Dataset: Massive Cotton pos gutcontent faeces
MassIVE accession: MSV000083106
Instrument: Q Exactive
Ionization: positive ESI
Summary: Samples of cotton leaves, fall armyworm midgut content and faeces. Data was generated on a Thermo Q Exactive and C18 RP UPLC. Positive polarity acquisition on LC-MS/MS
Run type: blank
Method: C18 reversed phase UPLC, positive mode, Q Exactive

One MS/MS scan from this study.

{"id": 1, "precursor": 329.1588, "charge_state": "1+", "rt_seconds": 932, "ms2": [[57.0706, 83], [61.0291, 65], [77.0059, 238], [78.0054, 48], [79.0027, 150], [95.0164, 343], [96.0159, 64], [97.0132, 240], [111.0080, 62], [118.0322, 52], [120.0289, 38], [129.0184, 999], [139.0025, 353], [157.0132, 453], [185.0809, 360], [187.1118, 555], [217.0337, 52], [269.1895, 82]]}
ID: Likely formula C16H24O7 ([M+H]+, ion C16H25O7+). (p = 0.71).
Fragment ions: m/z 57.0706 C4H9+; m/z 61.0291 C2H5O2+; m/z 79.0027 CH3O4+; m/z 97.0132 CH5O5+; m/z 111.0080 C5H3O3+; m/z 129.0184 C5H5O4+; m/z 157.0132 C6H5O5+; m/z 185.0809 C9H13O4+; m/z 187.1118 C13H15O+
